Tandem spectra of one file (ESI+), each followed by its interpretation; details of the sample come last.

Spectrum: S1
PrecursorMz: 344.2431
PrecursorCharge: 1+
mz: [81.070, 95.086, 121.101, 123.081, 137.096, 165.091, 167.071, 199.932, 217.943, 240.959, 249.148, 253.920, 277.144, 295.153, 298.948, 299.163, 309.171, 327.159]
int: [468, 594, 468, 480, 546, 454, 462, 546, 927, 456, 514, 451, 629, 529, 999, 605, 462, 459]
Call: Best ion formula, uncertain: C18H34NO5+. Retention time: 446 s.
Fragment ions: m/z 81.070 C6H9+ | m/z 95.086 C7H11+ | m/z 121.101 C9H13+ | m/z 123.081 C8H11O+ | m/z 137.096 C9H13O+ | m/z 165.091 C10H13O2+ (loss of C8H21NO3) | m/z 167.071 C9H11O3+ (loss of C9H23NO2) | m/z 249.148 C15H21O3+ (loss of C3H13NO2)

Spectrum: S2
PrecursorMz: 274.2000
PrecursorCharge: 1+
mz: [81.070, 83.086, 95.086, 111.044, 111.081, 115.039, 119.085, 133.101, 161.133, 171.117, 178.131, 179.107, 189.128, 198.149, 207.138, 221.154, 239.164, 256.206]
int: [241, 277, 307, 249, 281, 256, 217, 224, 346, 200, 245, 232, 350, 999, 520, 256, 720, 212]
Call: Tentative formulas, best first: C14H28NO4+ (score 0.22, explains 88%). Fragments with one fitting formula: 115.039 C5H7O3+, 95.086 C7H11+, 83.086 C6H11+, 81.070 C6H9+. Retention time: 447 s.

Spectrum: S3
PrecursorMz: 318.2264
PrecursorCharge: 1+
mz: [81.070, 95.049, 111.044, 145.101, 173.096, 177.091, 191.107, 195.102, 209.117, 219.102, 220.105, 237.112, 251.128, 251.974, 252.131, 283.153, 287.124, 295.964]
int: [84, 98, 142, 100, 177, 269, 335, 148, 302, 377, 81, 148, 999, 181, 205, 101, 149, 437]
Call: Fragments with one fitting formula: 145.101 C11H13+, 81.070 C6H9+. Retention time: 449 s.

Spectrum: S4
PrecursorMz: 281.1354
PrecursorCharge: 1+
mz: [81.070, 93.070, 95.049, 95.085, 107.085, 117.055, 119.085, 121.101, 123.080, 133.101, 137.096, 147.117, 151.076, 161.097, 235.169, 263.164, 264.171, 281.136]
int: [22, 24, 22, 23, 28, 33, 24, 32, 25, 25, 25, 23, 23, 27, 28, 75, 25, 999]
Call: Best ion formula, uncertain: C13H22NaO5+. This ion alone may not settle the call. Retention time: 451 s.
Fragment ions: m/z 81.070 C6H9+ | m/z 93.070 C7H9+ (loss of C6H13NaO5) | m/z 95.049 C6H7O+ (loss of C7H15NaO4) | m/z 95.085 C7H11+ (loss of C6H11NaO5) | m/z 107.085 C8H11+ (loss of C5H11NaO5) | m/z 117.055 C5H9O3+ (loss of C8H13NaO2) | m/z 119.085 C9H11+ (loss of C4H11NaO5) | m/z 121.101 C9H13+ (loss of C4H9NaO5) | m/z 123.080 C8H11O+ (loss of C5H11NaO4) | m/z 133.101 C10H13+ (loss of C3H9NaO5) | m/z 137.096 C9H13O+ (loss of C4H9NaO4) | m/z 147.117 C11H15+ (loss of C2H7NaO5) | m/z 151.076 C9H11O2+ (loss of C4H11NaO3) | m/z 161.097 C11H13O+ (loss of C2H9NaO4) | m/z 281.136 precursor

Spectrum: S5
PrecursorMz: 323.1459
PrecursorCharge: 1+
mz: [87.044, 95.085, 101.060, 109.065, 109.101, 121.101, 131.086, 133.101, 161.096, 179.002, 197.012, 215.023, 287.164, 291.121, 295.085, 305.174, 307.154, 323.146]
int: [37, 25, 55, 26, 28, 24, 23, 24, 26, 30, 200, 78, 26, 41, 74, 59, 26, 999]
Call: Losses from the precursor: CH4O to 291.121. Fragments with one fitting formula: 133.101 C10H13+, 131.086 C10H11+, 121.101 C9H13+, 109.101 C8H13+, 95.085 C7H11+, 87.044 C4H7O2+. Retention time: 451 s.

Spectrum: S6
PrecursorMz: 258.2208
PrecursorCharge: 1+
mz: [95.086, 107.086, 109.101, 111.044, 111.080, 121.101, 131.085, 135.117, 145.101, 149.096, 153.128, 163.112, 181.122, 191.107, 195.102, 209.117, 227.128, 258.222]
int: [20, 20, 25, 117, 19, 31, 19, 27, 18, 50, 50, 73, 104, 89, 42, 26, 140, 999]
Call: Fragments with one fitting formula: 145.101 C11H13+, 135.117 C10H15+, 131.085 C10H11+, 121.101 C9H13+, 109.101 C8H13+, 107.086 C8H11+, 95.086 C7H11+. Retention time: 451 s.

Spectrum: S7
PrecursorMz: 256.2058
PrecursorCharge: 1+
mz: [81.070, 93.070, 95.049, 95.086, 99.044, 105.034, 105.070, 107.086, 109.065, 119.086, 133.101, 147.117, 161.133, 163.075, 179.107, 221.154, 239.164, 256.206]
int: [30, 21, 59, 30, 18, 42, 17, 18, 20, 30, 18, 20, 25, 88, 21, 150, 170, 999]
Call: Fragments with one fitting formula: 161.133 C12H17+, 147.117 C11H15+, 133.101 C10H13+, 119.086 C9H11+, 107.086 C8H11+, 105.070 C8H9+, 95.086 C7H11+, 93.070 C7H9+, 81.070 C6H9+. Retention time: 452 s.

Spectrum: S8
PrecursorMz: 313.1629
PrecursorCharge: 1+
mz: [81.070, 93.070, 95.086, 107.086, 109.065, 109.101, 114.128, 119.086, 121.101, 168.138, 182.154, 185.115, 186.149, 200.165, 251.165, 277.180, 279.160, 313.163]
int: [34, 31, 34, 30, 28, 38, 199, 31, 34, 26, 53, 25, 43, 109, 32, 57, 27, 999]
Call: Fragments with one fitting formula: 121.101 C9H13+, 119.086 C9H11+, 114.128 C7H16N+, 109.101 C8H13+, 107.086 C8H11+, 95.086 C7H11+, 93.070 C7H9+, 81.070 C6H9+. Retention time: 452 s.

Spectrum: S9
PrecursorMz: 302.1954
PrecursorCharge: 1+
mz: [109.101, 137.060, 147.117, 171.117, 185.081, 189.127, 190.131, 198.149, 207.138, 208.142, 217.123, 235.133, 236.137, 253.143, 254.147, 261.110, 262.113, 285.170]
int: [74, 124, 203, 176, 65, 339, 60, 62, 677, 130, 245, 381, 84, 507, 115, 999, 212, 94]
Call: Ion C15H28NO5+, likely [M+NH4]+ of C15H24O5; structure open. Retention time: 452 s.
Fragment ions: m/z 109.101 C8H13+ (loss of C7H15NO5) | m/z 137.060 C8H9O2+ (loss of C7H19NO3) | m/z 147.117 C11H15+ (loss of C4H13NO5) | m/z 171.117 C13H15+ (loss of C2H13NO5) | m/z 185.081 C9H13O4+ (loss of C6H15NO) | m/z 189.127 C13H17O+ (loss of C2H11NO4) | m/z 198.149 C11H20NO2+ (loss of C4H8O3) | m/z 207.138 C13H19O2+ (loss of C2H9NO3) | m/z 217.123 C14H17O2+ (loss of CH11NO3) | m/z 235.133 C14H19O3+ (loss of CH9NO2) | m/z 253.143 C14H21O4+ (loss of CH7NO) | m/z 285.170 C15H25O5+ (loss of NH3)

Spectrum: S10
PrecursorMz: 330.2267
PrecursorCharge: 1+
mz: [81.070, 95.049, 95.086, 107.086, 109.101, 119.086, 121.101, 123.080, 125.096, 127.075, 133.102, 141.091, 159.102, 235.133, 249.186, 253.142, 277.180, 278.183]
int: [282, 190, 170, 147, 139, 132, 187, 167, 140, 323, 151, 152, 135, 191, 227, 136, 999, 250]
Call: Best ion formula, uncertain: C17H32NO5+. Retention time: 455 s.
Fragment ions: m/z 81.070 C6H9+ | m/z 95.049 C6H7O+ | m/z 95.086 C7H11+ | m/z 107.086 C8H11+ | m/z 109.101 C8H13+ | m/z 119.086 C9H11+ | m/z 121.101 C9H13+ | m/z 123.080 C8H11O+ | m/z 125.096 C8H13O+ | m/z 127.075 C7H11O2+ | m/z 133.102 C10H13+ (loss of C7H19NO5) | m/z 141.091 C8H13O2+ (loss of C9H19NO3) | m/z 159.102 C8H15O3+ (loss of C9H17NO2) | m/z 235.133 C14H19O3+ (loss of C3H13NO2) | m/z 249.186 C16H25O2+ (loss of CH7NO3) | m/z 277.180 C17H25O3+ (loss of 2 H2O + NH3)

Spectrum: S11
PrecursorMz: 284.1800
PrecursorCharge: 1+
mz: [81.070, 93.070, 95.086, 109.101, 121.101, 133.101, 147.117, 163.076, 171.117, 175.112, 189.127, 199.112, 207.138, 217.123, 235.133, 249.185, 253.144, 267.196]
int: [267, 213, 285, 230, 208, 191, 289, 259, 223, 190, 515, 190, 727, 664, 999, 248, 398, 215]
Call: Fragments with one fitting formula: 147.117 C11H15+, 133.101 C10H13+, 121.101 C9H13+, 109.101 C8H13+, 95.086 C7H11+, 93.070 C7H9+, 81.070 C6H9+. Retention time: 456 s.

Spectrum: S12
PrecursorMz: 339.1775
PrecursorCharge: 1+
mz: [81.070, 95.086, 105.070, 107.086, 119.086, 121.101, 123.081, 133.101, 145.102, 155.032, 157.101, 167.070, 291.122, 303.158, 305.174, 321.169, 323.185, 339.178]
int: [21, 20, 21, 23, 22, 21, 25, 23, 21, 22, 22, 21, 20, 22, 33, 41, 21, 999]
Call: Best ion formula, uncertain: C16H28NaO6+. Retention time: 456 s.
Fragment ions: m/z 81.070 C6H9+ | m/z 95.086 C7H11+ | m/z 105.070 C8H9+ | m/z 107.086 C8H11+ | m/z 119.086 C9H11+ | m/z 121.101 C9H13+ | m/z 123.081 C8H11O+ | m/z 133.101 C10H13+ | m/z 145.102 C11H13+ (loss of C5H15NaO6) | m/z 155.032 C5H8NaO4+ (loss of C11H20O2) | m/z 157.101 C12H13+ (loss of C4H15NaO6) | m/z 167.070 C9H11O3+ (loss of C7H17NaO3) | m/z 321.169 C16H26NaO5+ (loss of H2O) | m/z 339.178 precursor

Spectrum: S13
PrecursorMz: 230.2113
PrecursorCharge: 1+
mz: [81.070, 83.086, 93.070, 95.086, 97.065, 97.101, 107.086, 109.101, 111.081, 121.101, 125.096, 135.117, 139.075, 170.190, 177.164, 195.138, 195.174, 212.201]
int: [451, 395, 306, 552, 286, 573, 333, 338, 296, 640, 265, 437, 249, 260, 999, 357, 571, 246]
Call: Ion C13H28NO2+, likely [M+H]+ of C13H27NO2; structure open. Likely class: Fatty Acyls. Retention time: 456 s.
Ranked candidates for C13H27NO2 [M+H]+: NC(=O)CCCCCCCCCCCCO (in silico): 0.07 | 13-amino-tridecanoic acid, NCCCCCCCCCCCCC(=O)O: 0.05 | 12-aminotridecanoic acid, CC(N)CCCCCCCCCCC(=O)O: 0.05 | none of these: 0.83
Fragment ions: m/z 81.070 C6H9+ (loss of C7H19NO2) | m/z 83.086 C6H11+ (loss of C7H17NO2) | m/z 93.070 C7H9+ (loss of C6H19NO2) | m/z 95.086 C7H11+ (loss of C6H17NO2) | m/z 97.065 C6H9O+ (loss of C7H19NO) | m/z 97.101 C7H13+ (loss of C6H15NO2) | m/z 107.086 C8H11+ (loss of C5H17NO2) | m/z 109.101 C8H13+ (loss of C5H15NO2) | m/z 111.081 C7H11O+ (loss of C6H17NO) | m/z 121.101 C9H13+ (loss of C4H15NO2) | m/z 125.096 C8H13O+ (loss of C5H15NO) | m/z 135.117 C10H15+ (loss of C3H13NO2) | m/z 170.190 C11H24N+ (loss of C2H4O2) | m/z 177.164 C13H21+ (loss of 2 H2O + NH3) | m/z 195.174 C13H23O+ (loss of H2O + NH3) | m/z 212.201 C13H26NO+ (loss of H2O)

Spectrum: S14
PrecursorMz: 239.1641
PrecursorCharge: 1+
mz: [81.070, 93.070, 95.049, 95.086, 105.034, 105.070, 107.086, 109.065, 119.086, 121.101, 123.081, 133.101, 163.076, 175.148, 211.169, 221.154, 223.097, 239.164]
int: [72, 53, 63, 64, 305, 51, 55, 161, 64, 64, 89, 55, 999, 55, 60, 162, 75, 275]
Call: Ion C14H23O3+, likely [M+H]+ of C14H22O3; structure open. Much of the strong signal is not assigned to this ion. Retention time: 457 s.

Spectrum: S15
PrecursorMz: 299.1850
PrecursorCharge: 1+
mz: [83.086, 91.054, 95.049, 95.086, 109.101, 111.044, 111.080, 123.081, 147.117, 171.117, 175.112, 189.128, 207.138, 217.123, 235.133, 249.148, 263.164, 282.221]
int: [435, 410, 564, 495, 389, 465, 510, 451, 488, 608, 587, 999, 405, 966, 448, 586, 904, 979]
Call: Ion C16H27O5+, likely [M+H]+ of C16H26O5; structure open. Retention time: 458 s.
Fragment ions: m/z 83.086 C6H11+ | m/z 91.054 C7H7+ | m/z 95.049 C6H7O+ | m/z 95.086 C7H11+ | m/z 109.101 C8H13+ (loss of C8H14O5) | m/z 111.044 C6H7O2+ (loss of C10H20O3) | m/z 111.080 C7H11O+ (loss of C9H16O4) | m/z 123.081 C8H11O+ (loss of C8H16O4) | m/z 147.117 C11H15+ (loss of C5H12O5) | m/z 171.117 C13H15+ (loss of C3H12O5) | m/z 189.128 C13H17O+ (loss of C3H10O4) | m/z 207.138 C13H19O2+ (loss of C3H8O3) | m/z 217.123 C14H17O2+ (loss of C2H10O3) | m/z 235.133 C14H19O3+ (loss of C2H8O2) | m/z 249.148 C15H21O3+ (loss of CH6O2) | m/z 263.164 C16H23O3+ (loss of 2 H2O)

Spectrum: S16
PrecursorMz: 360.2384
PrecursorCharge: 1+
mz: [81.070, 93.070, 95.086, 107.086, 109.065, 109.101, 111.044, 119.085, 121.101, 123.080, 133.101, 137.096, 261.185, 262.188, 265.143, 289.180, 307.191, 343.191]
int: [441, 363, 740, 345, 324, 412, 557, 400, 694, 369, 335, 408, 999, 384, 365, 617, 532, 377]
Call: Tentative formulas, best first: C18H34NO6+ (score 0.49, explains 87%). Fragments with one fitting formula: 133.101 C10H13+, 121.101 C9H13+, 119.085 C9H11+, 109.101 C8H13+, 107.086 C8H11+, 95.086 C7H11+, 93.070 C7H9+, 81.070 C6H9+. Retention time: 459 s.

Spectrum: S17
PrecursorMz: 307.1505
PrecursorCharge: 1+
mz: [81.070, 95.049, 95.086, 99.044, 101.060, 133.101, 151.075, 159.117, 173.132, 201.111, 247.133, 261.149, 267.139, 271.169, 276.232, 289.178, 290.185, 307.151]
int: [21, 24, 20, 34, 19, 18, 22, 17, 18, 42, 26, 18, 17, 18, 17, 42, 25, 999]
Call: Ion C15H24NaO5+, likely [M+Na]+ of C15H24O5; structure open. This scan alone may not settle the call. Retention time: 464 s.
Fragment ions: m/z 81.070 C6H9+ | m/z 95.049 C6H7O+ | m/z 95.086 C7H11+ | m/z 99.044 C5H7O2+ | m/z 101.060 C5H9O2+ | m/z 133.101 C10H13+ (loss of C5H11NaO5) | m/z 151.075 C9H11O2+ (loss of C6H13NaO3) | m/z 159.117 C12H15+ (loss of C3H9NaO5) | m/z 173.132 C13H17+ (loss of C2H7NaO5) | m/z 201.111 C10H17O4+ (loss of C5H7NaO) | m/z 247.133 C15H19O3+ (loss of H5NaO2) | m/z 307.151 precursor

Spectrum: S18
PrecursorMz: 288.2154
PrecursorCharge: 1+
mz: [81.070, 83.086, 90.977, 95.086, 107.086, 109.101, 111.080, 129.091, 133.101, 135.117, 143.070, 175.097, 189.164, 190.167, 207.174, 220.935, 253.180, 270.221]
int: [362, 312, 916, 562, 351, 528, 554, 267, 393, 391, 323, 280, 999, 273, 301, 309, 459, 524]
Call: Fragments with one fitting formula: 129.091 C7H13O2+, 109.101 C8H13+, 95.086 C7H11+, 83.086 C6H11+, 81.070 C6H9+. Retention time: 465 s.

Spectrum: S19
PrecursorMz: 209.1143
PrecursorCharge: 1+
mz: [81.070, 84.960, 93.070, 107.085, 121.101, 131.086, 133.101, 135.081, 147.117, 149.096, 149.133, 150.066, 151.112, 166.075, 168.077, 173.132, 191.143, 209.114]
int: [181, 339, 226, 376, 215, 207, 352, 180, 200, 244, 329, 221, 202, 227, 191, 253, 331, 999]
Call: Best ion formula, uncertain: C10H18NaO3+. Retention time: 465 s.
Fragment ions: m/z 81.070 C6H9+ (loss of C4H9NaO3) | m/z 93.070 C7H9+ (loss of C3H9NaO3) | m/z 107.085 C8H11+ (loss of C2H7NaO3) | m/z 121.101 C9H13+ (loss of CH5NaO3) | m/z 131.086 C10H11+ (loss of H7NaO3) | m/z 133.101 C10H13+ (loss of H5NaO3) | m/z 135.081 C9H11O+ (loss of CH7NaO2) | m/z 149.096 C10H13O+ (loss of H5NaO2) | m/z 151.112 C10H15O+ (loss of H3NaO2) | m/z 209.114 precursor

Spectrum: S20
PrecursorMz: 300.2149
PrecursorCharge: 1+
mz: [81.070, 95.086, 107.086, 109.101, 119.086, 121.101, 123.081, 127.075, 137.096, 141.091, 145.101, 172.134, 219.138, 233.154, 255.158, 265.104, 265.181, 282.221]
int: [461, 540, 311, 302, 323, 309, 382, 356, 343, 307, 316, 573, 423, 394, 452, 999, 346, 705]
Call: Losses from the precursor: C2H7N to 255.158. Fragments with one fitting formula: 109.101 C8H13+, 95.086 C7H11+, 81.070 C6H9+. Retention time: 465 s.

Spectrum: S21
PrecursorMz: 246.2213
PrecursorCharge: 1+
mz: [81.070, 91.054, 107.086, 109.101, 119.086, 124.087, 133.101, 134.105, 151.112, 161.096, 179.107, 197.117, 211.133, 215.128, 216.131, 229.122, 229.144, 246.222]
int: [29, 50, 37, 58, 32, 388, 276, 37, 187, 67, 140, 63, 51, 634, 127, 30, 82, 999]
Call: Fragments with one fitting formula: 133.101 C10H13+, 109.101 C8H13+, 107.086 C8H11+, 91.054 C7H7+. Retention time: 470 s.

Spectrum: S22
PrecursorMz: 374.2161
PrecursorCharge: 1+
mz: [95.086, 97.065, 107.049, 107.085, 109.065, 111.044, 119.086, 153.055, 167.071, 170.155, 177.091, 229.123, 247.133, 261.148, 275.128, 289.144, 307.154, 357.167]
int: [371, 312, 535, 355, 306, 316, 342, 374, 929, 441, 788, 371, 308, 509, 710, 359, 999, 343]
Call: Tentative formulas, best first: C18H32NO7+ (score 0.50, explains 96%). Fragments with one fitting formula: 170.155 C10H20NO+, 119.086 C9H11+, 111.044 C6H7O2+, 109.065 C7H9O+, 107.085 C8H11+, 97.065 C6H9O+, 95.086 C7H11+. Retention time: 471 s.

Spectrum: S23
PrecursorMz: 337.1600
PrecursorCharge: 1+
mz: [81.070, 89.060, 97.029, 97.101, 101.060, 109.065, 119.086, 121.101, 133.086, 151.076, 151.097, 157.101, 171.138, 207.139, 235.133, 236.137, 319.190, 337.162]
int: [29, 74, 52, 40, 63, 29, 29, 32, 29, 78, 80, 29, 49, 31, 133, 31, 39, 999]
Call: Fragments with one fitting formula: 157.101 C12H13+, 121.101 C9H13+, 119.086 C9H11+, 109.065 C7H9O+, 97.101 C7H13+, 89.060 C4H9O2+, 81.070 C6H9+. Commonly read as 89.060 (polyethylene glycol unit), though other structures fit. Retention time: 474 s.

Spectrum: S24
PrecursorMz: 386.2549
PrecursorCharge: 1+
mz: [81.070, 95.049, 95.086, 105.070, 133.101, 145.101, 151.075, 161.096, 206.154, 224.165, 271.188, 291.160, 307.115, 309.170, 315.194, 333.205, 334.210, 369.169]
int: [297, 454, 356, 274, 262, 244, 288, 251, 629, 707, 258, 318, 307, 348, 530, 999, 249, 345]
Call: Best ion formula, uncertain: C20H36NO6+. Retention time: 477 s.
Fragment ions: m/z 81.070 C6H9+ | m/z 95.049 C6H7O+ | m/z 95.086 C7H11+ | m/z 105.070 C8H9+ | m/z 133.101 C10H13+ | m/z 145.101 C11H13+ | m/z 151.075 C9H11O2+ | m/z 161.096 C11H13O+ | m/z 206.154 C13H20NO+ (loss of C7H16O5) | m/z 224.165 C13H22NO2+ (loss of C7H14O4) | m/z 291.160 C17H23O4+ (loss of C3H13NO2) | m/z 309.170 C17H25O5+ (loss of C3H11NO) | m/z 315.194 C20H27O3+ (loss of H9NO3) | m/z 333.205 C20H29O4+ (loss of 2 H2O + NH3)

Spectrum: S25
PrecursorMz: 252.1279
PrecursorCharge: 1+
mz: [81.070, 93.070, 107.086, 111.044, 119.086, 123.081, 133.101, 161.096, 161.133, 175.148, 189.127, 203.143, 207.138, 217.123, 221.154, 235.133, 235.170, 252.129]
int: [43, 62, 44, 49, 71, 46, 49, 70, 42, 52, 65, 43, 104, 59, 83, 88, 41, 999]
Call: Fragments with one fitting formula: 161.133 C12H17+, 133.101 C10H13+, 119.086 C9H11+, 107.086 C8H11+, 93.070 C7H9+, 81.070 C6H9+. Retention time: 478 s.

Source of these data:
Source given for the study: environmental samples
MS platform: Q Exactive
Preparation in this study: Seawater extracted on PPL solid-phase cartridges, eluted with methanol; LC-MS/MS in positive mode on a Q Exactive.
Run details: material: seawater dissolved organic matter; extract: PPL solid-phase extraction; method: positive mode
Project: Marine DOM Hawaii K-Bay Survey
